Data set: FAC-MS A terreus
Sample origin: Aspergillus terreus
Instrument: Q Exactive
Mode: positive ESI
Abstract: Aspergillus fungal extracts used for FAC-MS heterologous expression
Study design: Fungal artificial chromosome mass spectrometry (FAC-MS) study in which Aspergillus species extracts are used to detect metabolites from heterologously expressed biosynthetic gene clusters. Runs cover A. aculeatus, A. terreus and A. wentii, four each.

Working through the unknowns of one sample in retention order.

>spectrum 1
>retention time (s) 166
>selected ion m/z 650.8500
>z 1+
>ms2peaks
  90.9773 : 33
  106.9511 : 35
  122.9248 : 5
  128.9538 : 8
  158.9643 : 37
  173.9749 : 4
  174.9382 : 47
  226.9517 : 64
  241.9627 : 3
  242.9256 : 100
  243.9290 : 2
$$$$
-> Reads as inorganic or metal-containing ion.

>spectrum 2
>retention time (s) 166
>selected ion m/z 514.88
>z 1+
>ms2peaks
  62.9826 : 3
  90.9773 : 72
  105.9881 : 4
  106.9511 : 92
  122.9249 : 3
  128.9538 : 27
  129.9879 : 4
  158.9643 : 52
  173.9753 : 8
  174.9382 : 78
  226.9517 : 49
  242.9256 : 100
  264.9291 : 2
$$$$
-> Reads as inorganic or metal-containing ion.

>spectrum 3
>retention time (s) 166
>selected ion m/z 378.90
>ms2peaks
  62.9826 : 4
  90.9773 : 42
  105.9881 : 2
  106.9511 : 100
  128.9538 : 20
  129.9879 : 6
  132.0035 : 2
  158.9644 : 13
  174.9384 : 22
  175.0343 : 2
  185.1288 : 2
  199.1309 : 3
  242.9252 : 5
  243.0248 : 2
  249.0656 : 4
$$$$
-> Reads as inorganic or metal-containing ion.

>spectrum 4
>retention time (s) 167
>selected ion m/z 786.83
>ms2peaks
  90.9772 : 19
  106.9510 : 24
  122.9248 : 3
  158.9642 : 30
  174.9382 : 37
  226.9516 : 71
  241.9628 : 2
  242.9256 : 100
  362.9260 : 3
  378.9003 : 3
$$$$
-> Reads as salt cluster ion (C11H7O18F6Na9K+).

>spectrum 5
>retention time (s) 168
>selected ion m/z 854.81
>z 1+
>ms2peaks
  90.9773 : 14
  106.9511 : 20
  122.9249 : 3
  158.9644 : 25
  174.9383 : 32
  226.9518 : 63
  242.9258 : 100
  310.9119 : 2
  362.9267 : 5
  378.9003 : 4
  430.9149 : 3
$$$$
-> Reads as salt cluster ion (C12H12O24Na12K+).

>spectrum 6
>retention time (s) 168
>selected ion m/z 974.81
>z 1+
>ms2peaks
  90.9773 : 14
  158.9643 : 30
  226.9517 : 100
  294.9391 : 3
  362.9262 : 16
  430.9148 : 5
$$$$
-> Reads as salt cluster ion (C14H10O24F6Na13+).

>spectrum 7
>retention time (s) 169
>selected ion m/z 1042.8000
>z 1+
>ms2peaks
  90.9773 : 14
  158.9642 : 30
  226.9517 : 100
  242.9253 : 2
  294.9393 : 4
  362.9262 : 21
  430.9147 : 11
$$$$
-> Reads as salt cluster ion (C15H11O26F6Na14+).

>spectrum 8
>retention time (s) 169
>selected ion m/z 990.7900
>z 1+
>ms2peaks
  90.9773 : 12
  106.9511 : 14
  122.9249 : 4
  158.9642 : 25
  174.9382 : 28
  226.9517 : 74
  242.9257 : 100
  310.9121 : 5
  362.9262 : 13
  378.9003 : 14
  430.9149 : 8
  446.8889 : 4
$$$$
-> Reads as salt cluster ion (C14H14O28Na14K+).

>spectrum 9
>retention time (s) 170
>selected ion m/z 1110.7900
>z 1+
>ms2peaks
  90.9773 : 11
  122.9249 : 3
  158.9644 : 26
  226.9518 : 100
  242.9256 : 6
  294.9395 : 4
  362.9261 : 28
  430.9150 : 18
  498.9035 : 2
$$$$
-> Reads as salt cluster ion (C16H12O28F6Na15+).

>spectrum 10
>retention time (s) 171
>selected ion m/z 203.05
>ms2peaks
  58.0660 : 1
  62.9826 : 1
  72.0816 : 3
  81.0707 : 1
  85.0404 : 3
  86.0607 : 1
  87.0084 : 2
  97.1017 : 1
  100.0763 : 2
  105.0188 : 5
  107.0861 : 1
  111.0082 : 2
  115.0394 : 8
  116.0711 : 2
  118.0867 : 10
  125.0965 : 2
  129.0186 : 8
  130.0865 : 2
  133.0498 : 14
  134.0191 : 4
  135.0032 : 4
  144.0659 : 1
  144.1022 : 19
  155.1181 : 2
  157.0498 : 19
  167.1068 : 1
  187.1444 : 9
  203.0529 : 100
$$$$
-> Fragments with one fitting formula: 144.0659 C6H10NO3+, 116.0711 C5H10NO2+, 115.0394 C5H7O3+, 111.0082 C5H3O3+, 100.0763 C5H10NO+. No confident formula. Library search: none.

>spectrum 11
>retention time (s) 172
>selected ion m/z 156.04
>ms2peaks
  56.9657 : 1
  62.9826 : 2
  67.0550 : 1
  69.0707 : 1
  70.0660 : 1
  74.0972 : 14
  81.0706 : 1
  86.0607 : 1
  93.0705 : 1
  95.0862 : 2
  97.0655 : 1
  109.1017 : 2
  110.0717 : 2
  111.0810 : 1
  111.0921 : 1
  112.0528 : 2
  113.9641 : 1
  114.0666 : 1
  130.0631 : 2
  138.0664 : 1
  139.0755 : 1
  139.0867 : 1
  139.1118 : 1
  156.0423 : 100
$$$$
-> No confident formula. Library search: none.

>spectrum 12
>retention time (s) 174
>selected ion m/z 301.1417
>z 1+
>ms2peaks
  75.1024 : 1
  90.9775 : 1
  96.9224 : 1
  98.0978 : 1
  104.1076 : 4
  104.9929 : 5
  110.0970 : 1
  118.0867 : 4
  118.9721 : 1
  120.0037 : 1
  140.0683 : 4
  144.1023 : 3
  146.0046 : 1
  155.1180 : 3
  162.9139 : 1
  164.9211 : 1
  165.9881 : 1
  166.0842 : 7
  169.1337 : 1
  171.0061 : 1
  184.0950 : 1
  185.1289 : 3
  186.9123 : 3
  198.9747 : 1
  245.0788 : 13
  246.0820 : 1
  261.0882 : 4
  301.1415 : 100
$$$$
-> Fragments with one fitting formula: 169.1337 C9H17N2O+, 155.1180 C8H15N2O+, 144.1023 C7H14NO2+, 118.0867 C5H12NO2+, 110.0970 C7H12N+, 104.1076 C5H14NO+. No confident formula. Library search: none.

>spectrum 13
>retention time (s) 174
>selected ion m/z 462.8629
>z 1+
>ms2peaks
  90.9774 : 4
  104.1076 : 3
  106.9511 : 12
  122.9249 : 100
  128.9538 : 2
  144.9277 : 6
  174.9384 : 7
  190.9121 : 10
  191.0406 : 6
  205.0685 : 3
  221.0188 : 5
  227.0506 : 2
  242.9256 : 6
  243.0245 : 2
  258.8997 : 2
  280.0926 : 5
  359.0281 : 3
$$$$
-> Reads as inorganic or metal-containing ion.

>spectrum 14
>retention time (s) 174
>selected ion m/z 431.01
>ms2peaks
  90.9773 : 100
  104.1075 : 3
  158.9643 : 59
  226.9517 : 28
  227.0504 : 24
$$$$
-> Reads as inorganic or metal-containing ion.

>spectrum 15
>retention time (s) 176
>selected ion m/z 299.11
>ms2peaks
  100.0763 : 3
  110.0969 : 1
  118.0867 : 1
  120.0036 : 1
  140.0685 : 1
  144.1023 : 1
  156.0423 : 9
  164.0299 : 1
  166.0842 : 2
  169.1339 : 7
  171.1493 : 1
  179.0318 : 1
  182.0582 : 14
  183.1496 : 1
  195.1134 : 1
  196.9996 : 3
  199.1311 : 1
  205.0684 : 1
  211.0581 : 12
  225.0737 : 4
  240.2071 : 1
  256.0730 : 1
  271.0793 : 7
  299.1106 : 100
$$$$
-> Fragments with one fitting formula: 144.1023 C7H14NO2+, 118.0867 C5H12NO2+, 110.0969 C7H12N+. No confident formula. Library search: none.
